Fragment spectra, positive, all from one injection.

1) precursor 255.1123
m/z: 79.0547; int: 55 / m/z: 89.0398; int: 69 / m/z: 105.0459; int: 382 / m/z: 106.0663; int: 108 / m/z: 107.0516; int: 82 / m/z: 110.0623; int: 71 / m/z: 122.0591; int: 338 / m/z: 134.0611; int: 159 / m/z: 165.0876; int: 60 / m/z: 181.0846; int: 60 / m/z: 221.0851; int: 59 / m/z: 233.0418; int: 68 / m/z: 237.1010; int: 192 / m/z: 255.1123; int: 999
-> Best ion formula, uncertain: C15H15N2O2+. Eluted at 1.8 min.
Annotated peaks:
79.0547 = C6H7+
89.0398 = C7H5+
105.0459 = C6H5N2+
106.0663 = C7H8N+
122.0591 = C7H8NO+
134.0611 = C8H8NO+
237.1010 = C15H13N2O+ (loss of H2O)
255.1123 = C15H15N2O2+ precursor
Chance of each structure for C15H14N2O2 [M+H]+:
N-(benzamidomethyl)benzamide, O=C(NCNC(=O)c1ccccc1)c1ccccc1: 9%
3-(2-hydroxyphenyl)imino-1-pyridin-4-ylbutan-1-one, CC(CC(=O)c1ccncc1)=Nc1ccccc1O: 4%
4-amino-2-methyl-6-(6-methyl-1,3-benzoxazol-2-yl)phenol, Cc1ccc2nc(-c3cc(N)cc(C)c3O)oc2c1: 4%
other: 83%

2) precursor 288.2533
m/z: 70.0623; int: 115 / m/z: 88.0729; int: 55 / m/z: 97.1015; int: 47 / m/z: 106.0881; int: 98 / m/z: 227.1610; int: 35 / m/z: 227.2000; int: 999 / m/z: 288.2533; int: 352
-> Best ion formula, uncertain: C16H34NO3+. Likely class: Fatty Acyls. This scan alone may not settle the call. Eluted at 3.2 min.
Annotated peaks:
97.1015 = C7H13+
106.0881 = C4H12NO2+
227.2000 = C14H27O2+ (loss of C2H7NO)
288.2533 = C16H34NO3+ precursor

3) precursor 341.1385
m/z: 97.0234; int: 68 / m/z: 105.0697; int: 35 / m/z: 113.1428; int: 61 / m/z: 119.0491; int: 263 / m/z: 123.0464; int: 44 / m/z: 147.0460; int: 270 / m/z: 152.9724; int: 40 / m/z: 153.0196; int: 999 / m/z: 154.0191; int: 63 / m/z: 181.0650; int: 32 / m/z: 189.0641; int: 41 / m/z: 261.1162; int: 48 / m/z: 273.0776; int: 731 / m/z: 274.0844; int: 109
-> Likely formula C20H20O5 ([M+H]+, ion C20H21O5+). Eluted at 3.8 min.
Annotated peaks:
119.0491 = C8H7O+
153.0196 = C7H5O4+
273.0776 = C15H13O5+ (loss of C5H8)
Chance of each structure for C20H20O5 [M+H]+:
CC(C)=CCOc1cc(O)c2c(c1)OC(c1ccc(O)cc1)CC2=O: 19%
Archangelenone, CC(C)=CCOc1ccc(C2CC(=O)c3c(O)cc(O)cc3O2)cc1: 5%
other: 76%

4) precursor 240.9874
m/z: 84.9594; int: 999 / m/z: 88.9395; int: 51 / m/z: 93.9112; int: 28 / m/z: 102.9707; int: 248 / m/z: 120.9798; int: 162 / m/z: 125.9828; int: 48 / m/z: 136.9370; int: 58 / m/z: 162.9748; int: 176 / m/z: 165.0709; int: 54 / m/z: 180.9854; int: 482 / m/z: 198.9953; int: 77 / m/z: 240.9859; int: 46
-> Likely inorganic or metal-containing ion. Eluted at 7.9 min.

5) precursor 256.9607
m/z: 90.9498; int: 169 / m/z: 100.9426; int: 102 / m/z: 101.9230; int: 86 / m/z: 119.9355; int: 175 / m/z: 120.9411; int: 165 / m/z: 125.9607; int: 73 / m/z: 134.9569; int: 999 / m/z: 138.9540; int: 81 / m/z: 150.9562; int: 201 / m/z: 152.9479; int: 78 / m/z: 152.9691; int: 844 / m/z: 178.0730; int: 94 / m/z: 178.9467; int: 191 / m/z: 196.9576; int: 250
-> Likely inorganic or metal-containing ion. This scan alone may not settle the call. Eluted at 8.0 min.

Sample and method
Instrument: Maxis II HD Bruker q-TOF
Study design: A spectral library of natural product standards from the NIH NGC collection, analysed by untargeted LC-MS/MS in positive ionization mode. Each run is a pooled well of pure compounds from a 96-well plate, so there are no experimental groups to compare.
Sample metadata: material: [(2R,3S,4R,5S)-3,4,5-trihydroxyoxan-2-yl]methyl 3,4,5-trihydroxybenzoate; run type: standard
Data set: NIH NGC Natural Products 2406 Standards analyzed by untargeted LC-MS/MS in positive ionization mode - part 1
